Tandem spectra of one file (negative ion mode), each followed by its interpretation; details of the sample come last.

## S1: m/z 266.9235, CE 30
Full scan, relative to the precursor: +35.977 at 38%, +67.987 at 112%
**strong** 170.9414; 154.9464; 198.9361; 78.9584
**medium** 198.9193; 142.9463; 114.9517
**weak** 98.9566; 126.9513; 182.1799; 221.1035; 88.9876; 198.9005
Reads as inorganic or metal-containing ion. Elutes at 5.0 min.

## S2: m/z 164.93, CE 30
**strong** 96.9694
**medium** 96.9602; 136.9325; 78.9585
Reads as inorganic or metal-containing ion. Elutes at 5.0 min.

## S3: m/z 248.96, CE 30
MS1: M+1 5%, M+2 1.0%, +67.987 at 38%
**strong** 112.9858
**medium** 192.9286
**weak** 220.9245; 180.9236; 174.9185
Reads as inorganic or metal-containing ion. Elutes at 5.1 min.

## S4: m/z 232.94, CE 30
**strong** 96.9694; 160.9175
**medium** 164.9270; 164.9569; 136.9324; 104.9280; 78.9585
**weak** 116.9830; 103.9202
Reads as inorganic or metal-containing ion. Elutes at 5.1 min.

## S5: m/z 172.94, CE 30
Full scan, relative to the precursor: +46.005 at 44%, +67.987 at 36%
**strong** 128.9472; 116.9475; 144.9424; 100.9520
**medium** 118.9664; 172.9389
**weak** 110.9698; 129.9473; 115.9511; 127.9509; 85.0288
Reads as inorganic or metal-containing ion. Elutes at 5.1 min.

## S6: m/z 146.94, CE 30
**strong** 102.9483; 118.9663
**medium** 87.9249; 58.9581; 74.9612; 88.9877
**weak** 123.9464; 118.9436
Reads as inorganic or metal-containing ion. Elutes at 5.1 min.

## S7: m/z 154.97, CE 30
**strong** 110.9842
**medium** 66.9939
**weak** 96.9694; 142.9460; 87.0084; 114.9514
Reads as inorganic or metal-containing ion. Elutes at 5.1 min.

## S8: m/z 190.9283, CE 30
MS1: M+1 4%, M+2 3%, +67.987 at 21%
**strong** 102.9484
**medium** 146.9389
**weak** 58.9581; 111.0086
Reads as inorganic or metal-containing ion. Elutes at 5.1 min.

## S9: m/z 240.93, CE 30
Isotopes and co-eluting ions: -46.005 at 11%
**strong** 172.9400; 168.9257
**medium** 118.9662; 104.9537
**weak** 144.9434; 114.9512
Reads as inorganic or metal-containing ion. Elutes at 5.1 min.

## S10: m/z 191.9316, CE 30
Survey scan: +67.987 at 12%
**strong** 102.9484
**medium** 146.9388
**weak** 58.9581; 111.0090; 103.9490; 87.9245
Reads as inorganic or metal-containing ion. Elutes at 5.1 min.

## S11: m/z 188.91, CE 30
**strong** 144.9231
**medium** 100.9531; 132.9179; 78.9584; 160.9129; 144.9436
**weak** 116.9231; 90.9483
Reads as inorganic or metal-containing ion. Elutes at 5.1 min.

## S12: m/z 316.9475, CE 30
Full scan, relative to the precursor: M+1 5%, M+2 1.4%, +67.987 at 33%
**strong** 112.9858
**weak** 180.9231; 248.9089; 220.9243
Reads as inorganic or metal-containing ion. Elutes at 5.1 min.

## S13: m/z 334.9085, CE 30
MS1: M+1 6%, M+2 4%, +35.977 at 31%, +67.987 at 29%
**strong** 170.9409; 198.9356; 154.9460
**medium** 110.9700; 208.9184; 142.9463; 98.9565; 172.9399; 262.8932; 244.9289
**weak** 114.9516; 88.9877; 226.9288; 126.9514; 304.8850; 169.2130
Reads as inorganic or metal-containing ion. Elutes at 5.1 min.

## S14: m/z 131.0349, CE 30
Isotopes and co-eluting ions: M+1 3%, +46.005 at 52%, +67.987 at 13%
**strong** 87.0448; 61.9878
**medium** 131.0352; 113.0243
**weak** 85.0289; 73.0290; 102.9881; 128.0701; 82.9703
By mass alone: 113.0243 C5H5O3-, 87.0448 C4H7O2-, 85.0289 C4H5O2-, 73.0290 C3H5O2-. No confident formula. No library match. Elutes at 5.1 min.

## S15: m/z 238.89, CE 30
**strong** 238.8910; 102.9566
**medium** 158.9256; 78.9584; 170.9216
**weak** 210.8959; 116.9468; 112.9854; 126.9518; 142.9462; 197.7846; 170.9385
Reads as inorganic or metal-containing ion. The spectrum may be mixed. Elutes at 5.1 min.

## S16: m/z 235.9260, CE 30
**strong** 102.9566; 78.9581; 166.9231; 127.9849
Reads as inorganic or metal-containing ion. Elutes at 5.1 min.

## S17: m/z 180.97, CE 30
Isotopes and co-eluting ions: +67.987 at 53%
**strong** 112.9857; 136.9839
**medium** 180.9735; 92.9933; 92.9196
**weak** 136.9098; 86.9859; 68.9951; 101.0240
Reads as inorganic or metal-containing ion. Elutes at 5.1 min.

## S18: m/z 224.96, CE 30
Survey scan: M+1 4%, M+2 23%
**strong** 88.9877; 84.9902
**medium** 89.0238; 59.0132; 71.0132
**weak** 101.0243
No confident formula. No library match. Elutes at 5.2 min.

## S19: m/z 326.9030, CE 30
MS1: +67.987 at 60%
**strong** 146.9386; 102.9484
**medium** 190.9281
Reads as inorganic or metal-containing ion. Elutes at 5.2 min.

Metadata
Organism: Zea mays
Mass spectrometer: Thermo Q Exactive Orbitrap
Study design: Maize plants were grown under different temperature regimes (normal, hot day, hot day and hot night). Developing kernels were sampled at several days after pollination.
Preparation in this study: Reversed phase LC on ACE Excel 2 C18-PFP column (100 x 2.1 mm, 2 um), Thermo Q Exactive Orbitrap, positive and negative mode.
Time: 16 days after pollination
Material: Maize kernel
Method: negative mode
Treatment: control temperature (normal day / normal night)
Project: 2014 Biotron Experiment Metabolites
